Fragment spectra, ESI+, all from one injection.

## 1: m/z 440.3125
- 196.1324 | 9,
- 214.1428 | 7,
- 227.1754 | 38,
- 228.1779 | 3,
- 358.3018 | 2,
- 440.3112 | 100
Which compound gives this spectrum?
Formula candidates: C23H42N3O5+ (score 0.09, explains 60%). Elutes at 191 s.

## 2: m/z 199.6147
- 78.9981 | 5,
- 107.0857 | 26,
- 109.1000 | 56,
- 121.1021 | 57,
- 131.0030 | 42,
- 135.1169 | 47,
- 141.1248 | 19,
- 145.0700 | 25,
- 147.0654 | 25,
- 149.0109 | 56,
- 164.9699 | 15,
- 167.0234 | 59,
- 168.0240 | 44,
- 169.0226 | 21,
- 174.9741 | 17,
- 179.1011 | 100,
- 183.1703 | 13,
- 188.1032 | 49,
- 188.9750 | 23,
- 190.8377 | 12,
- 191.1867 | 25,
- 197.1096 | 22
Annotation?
Unassigned. Elutes at 360 s.

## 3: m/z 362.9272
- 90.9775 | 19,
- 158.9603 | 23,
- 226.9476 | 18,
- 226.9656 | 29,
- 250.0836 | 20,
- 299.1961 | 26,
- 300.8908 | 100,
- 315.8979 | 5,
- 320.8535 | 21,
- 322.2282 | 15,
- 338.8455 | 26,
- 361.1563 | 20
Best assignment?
Reads as inorganic or metal-containing ion. This scan alone may not settle the call. Elutes at 537 s.

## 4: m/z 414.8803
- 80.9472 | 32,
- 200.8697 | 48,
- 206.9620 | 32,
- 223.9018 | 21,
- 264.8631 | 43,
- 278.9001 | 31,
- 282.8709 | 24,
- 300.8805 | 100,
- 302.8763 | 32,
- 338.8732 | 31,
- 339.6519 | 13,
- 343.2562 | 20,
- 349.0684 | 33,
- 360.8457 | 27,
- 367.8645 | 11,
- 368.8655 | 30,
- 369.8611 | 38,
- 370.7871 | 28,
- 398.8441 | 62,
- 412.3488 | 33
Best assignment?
Losses from the precursor: CH3NO to 369.8611, 3 H2O to 360.8457. Elutes at 547 s.

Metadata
Organism: Homo sapiens
Mass spectrometer: maXis
Study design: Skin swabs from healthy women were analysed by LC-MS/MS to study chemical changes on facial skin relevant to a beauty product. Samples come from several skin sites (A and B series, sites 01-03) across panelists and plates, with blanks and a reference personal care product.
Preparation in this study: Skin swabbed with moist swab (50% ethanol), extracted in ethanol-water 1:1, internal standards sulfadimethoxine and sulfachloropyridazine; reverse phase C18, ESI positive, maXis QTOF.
Extract: ethanol-water 1:1
Method: C18 reverse phase, ESI positive, maXis
Clinical group: healthy
Material: facial skin swab
Title: Shiseido skin samples
Tags: skin, beauty products
